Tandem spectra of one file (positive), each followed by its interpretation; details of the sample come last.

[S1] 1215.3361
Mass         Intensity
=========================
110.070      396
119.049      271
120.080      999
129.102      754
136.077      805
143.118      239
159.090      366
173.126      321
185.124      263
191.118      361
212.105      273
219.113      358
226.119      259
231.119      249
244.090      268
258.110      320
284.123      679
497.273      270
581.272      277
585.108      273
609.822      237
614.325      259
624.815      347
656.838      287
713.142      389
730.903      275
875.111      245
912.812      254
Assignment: No confident formula. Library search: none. Retention time: 6.9 min.

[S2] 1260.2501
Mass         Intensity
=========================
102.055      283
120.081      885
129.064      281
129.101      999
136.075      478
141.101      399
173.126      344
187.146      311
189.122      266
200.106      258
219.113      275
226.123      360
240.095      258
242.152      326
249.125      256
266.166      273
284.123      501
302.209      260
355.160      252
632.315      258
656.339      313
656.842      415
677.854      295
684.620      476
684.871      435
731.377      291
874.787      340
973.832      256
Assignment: Small ions: 102.055 C4H8NO2+. No confident formula. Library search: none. Retention time: 6.9 min.

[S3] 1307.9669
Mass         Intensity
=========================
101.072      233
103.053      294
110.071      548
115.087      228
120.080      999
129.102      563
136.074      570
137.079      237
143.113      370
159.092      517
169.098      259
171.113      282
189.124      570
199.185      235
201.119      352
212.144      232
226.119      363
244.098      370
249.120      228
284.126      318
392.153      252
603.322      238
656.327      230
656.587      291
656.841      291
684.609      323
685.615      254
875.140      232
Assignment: Small ions: 115.087 C5H11N2O+, 101.072 C4H9N2O+. No confident formula. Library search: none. Retention time: 6.9 min.

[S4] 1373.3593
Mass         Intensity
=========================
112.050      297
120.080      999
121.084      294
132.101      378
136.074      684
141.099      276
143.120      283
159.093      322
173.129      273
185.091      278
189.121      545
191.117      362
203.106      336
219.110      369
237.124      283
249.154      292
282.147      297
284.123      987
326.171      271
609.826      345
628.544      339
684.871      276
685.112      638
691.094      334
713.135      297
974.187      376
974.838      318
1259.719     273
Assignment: Small ions: 112.050 C4H6N3O+. No confident formula. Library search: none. Retention time: 7.0 min.

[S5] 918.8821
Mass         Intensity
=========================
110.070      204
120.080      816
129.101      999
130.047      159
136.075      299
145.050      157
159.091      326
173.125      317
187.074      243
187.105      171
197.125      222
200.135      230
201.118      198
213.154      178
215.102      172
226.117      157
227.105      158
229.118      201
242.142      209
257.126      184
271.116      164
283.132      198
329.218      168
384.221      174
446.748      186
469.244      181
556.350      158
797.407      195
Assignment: Small ions: 159.091 C10H11N2+. No confident formula. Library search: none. Retention time: 7.0 min.

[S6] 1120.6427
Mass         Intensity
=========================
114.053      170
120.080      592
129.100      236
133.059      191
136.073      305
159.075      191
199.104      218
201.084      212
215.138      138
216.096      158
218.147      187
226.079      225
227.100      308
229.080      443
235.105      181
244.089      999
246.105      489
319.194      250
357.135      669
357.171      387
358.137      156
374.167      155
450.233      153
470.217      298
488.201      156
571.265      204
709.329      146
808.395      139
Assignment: Small ions: 159.075 C6H11N2O3+. No confident formula. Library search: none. Retention time: 7.0 min.

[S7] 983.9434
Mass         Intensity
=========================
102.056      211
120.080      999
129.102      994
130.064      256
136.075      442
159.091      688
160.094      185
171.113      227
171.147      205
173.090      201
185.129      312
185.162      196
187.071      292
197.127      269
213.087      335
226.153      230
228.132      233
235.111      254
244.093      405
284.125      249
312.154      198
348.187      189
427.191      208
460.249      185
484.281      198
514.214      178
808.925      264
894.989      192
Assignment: Small ions: 159.091 C10H11N2+, 130.064 C9H8N+, 102.056 C4H8NO2+. No confident formula. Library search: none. Retention time: 7.0 min.

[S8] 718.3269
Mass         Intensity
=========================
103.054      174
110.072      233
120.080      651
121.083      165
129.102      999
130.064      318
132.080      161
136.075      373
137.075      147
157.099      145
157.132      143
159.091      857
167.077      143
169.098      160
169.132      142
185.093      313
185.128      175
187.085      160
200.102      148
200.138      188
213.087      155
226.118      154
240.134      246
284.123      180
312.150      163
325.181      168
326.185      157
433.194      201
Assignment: Small ions: 159.091 C10H11N2+, 132.080 C9H10N+, 103.054 C8H7+. No confident formula. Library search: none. Retention time: 7.1 min.

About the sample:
Sample origin: Homo sapiens
Acquired on: maXis
Sample: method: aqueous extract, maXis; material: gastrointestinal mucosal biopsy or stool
Dataset: Human dataset
Accession: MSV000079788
